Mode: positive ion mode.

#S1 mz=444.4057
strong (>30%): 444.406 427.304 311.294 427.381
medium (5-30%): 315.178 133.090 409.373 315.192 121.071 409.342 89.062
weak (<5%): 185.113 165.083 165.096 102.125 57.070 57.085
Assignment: Tentative composition C26H54NO4+. The call may need more than this one scan. tR 274 s.

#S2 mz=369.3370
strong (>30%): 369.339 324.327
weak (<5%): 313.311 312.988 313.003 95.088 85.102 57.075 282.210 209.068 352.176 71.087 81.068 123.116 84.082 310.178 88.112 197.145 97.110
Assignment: Tentative composition C23H45O3+. Another ion of the same compound would help confirm this. tR 276 s.

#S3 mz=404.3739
strong (>30%): 369.338 [C23H45O3+ (H2O + NH3 lost)] 387.348 [C23H47O4+ (NH3 lost)]
medium (5-30%): 404.373 [C23H50NO4+ (precursor)] 295.300 [C20H39O+ (C3H11NO3 lost)]
weak (<5%): 313.309 [C20H41O2+ (C3H9NO2 lost)] 95.087 277.289 109.103 57.072 71.087 123.118 368.171 111.118 81.071 97.101 85.104 67.057
Assignment: A weak lead: MG 20:0, C23H46O4, [M+NH4]+. tR 277 s.

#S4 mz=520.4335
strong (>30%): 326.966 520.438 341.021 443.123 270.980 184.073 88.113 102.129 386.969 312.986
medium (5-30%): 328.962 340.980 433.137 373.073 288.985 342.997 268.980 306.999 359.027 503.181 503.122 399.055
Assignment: By mass alone: 102.129 C6H16N+, 88.113 C5H14N+. No confident formula. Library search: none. tR 296 s.

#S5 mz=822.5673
strong (>30%): 822.571 [C46H81NO9P+ (precursor)]
medium (5-30%): 804.555 [C46H79NO8P+ (H2O lost)] 184.074 [C5H15NO4P+]
weak (<5%): 819.921 639.510 762.347 391.288
Assignment: Probably PC 38:6;O, C46H80NO9P, as [M+H]+. tR 299 s.

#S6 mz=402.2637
strong (>30%): 241.086 199.077 [C13H11O2+] 385.240 [C24H33O4+ (NH3 lost)] 329.177 [C20H25O4+ (C4H11N lost)] 273.114 [C16H17O4+ (C8H19N lost)] 297.151 402.266 [C24H36NO4+ (precursor)]
medium (5-30%): 353.215 385.963 255.139 [C17H19O2+ (C7H17NO2 lost)] 195.083 327.984 279.141
weak (<5%): 269.982 57.074 181.064 385.270 152.064 327.971 273.092
Assignment: Ion C24H36NO4+, likely [M+NH4]+ of C24H32O4; structure open. tR 277 s.

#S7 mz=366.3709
strong (>30%): 366.375 [C24H48NO+ (precursor)] 284.296 [C18H38NO+ (C6H10 lost)]
medium (5-30%): 279.093 88.114
weak (<5%): 201.049 88.078 139.018 57.076 324.159 172.165 282.187 144.139
Assignment: [M+H]+ of C24H47NO; a weak lead is N-cyclohexyloctadecanamide, CCCCCCCCCCCCCCCCCC(=O)NC1CCCCC1 or something close to it. tR 303 s.
Possible structures for C24H47NO [M+H]+ (probability): N-cyclohexyloctadecanamide, CCCCCCCCCCCCCCCCCC(=O)NC1CCCCC1, p=0.51; amylamine-C19:1, CCCCCCCCC=CCCCCCCCCC(=O)NCCCCC, p=0.05; other, p=0.44

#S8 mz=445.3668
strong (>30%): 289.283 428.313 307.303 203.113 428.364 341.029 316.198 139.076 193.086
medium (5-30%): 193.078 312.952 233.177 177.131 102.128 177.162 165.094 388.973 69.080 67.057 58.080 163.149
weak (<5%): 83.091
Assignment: By mass alone: 163.149 C12H19+, 102.128 C6H16N+. No confident formula. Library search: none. tR 303 s.

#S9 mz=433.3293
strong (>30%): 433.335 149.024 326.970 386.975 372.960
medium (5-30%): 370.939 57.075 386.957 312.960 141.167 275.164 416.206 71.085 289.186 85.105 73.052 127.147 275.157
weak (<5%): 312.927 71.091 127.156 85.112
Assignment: Ion formula C27H45O4+; adduct and structure open. This scan alone may not settle the call. tR 303 s.

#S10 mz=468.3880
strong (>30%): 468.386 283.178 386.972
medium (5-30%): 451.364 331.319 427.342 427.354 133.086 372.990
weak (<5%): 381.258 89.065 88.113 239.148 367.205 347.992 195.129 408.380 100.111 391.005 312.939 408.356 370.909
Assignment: Neutral losses: NH3 to 451.364. By mass alone: 88.113 C5H14N+. No confident formula. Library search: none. tR 297 s.

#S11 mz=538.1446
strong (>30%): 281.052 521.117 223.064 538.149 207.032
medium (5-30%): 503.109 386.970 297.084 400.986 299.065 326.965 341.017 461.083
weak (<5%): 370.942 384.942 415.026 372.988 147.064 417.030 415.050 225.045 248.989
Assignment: Likely siloxane background ion. tR 279 s.

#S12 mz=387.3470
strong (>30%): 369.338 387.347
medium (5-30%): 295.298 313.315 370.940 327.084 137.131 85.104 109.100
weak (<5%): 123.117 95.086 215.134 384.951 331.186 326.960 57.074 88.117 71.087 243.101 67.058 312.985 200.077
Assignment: Neutral losses: H2O to 369.338. Ranked ion formulas (unconfirmed): C23H47O4+ 0.72. The first would be C23H46O4 as [M+H]+. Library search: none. tR 277 s.

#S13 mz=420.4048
strong (>30%): 403.379 [C24H51O4+ (NH3 lost)] 420.405 [C24H54NO4+ (precursor)]
medium (5-30%): 151.096 [C6H15O4+] 325.042 149.023 89.060 313.011 133.086
weak (<5%): 71.087 150.026 85.103 253.295 276.170 355.108 285.241 403.144 337.219 57.073 293.172 128.151 294.174 385.336
Assignment: [M+NH4]+ of C24H50O4; a weak lead is 2-[2-(2-octadecoxyethoxy)ethoxy]ethanol, CCCCCCCCCCCCCCCCCCOCCOCCOCCO or something close to it. Class: Organooxygen compounds. tR 282 s.
Possible structures for C24H50O4 [M+NH4]+ (probability): 2-[2-(2-octadecoxyethoxy)ethoxy]ethanol, CCCCCCCCCCCCCCCCCCOCCOCCOCCO, p=0.40; CCCC(C)(C)OC(OOCC(C)(C)CC)(OC(C)C(C)CC)C(C)C(C)C, p=0.05; 2-(2-methoxy-3-octadecoxypropoxy)ethanol, CCCCCCCCCCCCCCCCCCOCC(COCCO)OC, p=0.03; other, p=0.52

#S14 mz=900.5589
strong (>30%): 623.509
medium (5-30%): 599.507 [C39H67O4+] 883.534 [C47H80O13P+ (NH3 lost)]
weak (<5%): 623.571 599.485 313.286 131.085
Assignment: Tentative composition C47H83NO13P+. Class: Glycerophospholipids. tR 304 s.

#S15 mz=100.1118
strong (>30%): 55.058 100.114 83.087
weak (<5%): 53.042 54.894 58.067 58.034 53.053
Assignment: Ion formula C6H14N+; adduct and structure open. This scan alone may not settle the call. tR 302 s.

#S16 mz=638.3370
strong (>30%): 621.312 [C33H51O7P2+ (NH3 lost)]
medium (5-30%): 509.186 [C25H35O7P2+ (C8H19N lost)] 638.339 [C33H54NO7P2+ (precursor)] 565.249 [C29H43O7P2+ (C4H11N lost)] 453.125 [C21H27O7P2+ (C12H27N lost)]
weak (<5%): 335.178 223.052 279.115 271.207 386.970 397.063 215.143
Assignment: Tentative composition C33H54NO7P2+. tR 273 s.
Possible structures for C33H50O7P2 [M+NH4]+ (probability): CC(C)(C)c1ccc(OP2OCC3(CO2)COP(=O)(Oc2ccc(C(C)(C)C)cc2C(C)(C)C)OC3)c(C(C)(C)C)c1, p=0.39; other, p=0.61

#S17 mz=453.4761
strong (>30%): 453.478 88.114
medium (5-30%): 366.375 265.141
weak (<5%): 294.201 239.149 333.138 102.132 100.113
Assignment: Tentative composition C29H61N2O+. This scan alone may not settle the call. tR 303 s.

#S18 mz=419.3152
strong (>30%): 419.318 [C26H43O4+ (precursor)] 149.023 [C8H5O3+]
medium (5-30%): 275.166 [C17H23O3+ (C9H20O lost)] 71.087 85.102 [C6H13+] 127.148 [C9H19+] 293.177 [C17H25O4+ (C9H18 lost)] 326.965 57.073
weak (<5%): 400.994 386.961 359.017 167.036 314.942 298.944 340.989 328.973 401.019 257.009 358.953 88.114 384.954
Assignment: Tentative composition C26H43O4+. Another ion of the same compound would help confirm this. tR 292 s.

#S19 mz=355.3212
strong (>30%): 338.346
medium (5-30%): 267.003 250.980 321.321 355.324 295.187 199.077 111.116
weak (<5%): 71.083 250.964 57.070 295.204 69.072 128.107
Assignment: Tentative composition C22H43O3+. Another ion of the same compound would help confirm this. Much of the strong signal is not assigned to this ion. tR 282 s.

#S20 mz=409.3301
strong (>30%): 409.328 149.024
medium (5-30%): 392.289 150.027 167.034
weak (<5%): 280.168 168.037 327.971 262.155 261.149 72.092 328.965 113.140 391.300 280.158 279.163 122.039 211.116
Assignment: Tentative composition C23H46NaO4+. Another ion of the same compound would help confirm this. tR 267 s.

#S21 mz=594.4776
strong (>30%): 397.383 [C29H49+ (C6H15NO6 lost)]
medium (5-30%): 326.967 386.968 184.073 372.995 576.439
weak (<5%): 517.161 375.004 161.133 147.117 243.211 257.226 577.183 135.118 391.009 203.177 175.146 287.272 104.109 475.105 217.195 201.158
Assignment: [M+NH4]+ of C35H60O6; a weak lead is Daucosterol, CCC(CCC(C)C1CCC2C3CC=C4CC(OC5OC(CO)C(O)C(O)C5O)CCC4(C)C3CCC12C)C(C)C or something close to it. This scan alone may not settle the call. tR 283 s.
Possible structures for C35H60O6 [M+NH4]+ (probability): Daucosterol, CCC(CCC(C)C1CCC2C3CC=C4CC(OC5OC(CO)C(O)C(O)C5O)CCC4(C)C3CCC12C)C(C)C, p=0.30; other, p=0.70

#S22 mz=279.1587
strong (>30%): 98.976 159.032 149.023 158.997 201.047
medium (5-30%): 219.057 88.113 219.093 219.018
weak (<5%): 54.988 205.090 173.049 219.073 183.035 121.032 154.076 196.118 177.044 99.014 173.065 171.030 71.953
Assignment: Likely calcium adduct ion: CaC10H27N2O4+. tR 307 s.

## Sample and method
This injection: run type: pooled QC
Title: Metabolomics Workbench ST000672 - GNPS - Diabetic Microvascular Plasma/Tissue Comparison (part II)
Repository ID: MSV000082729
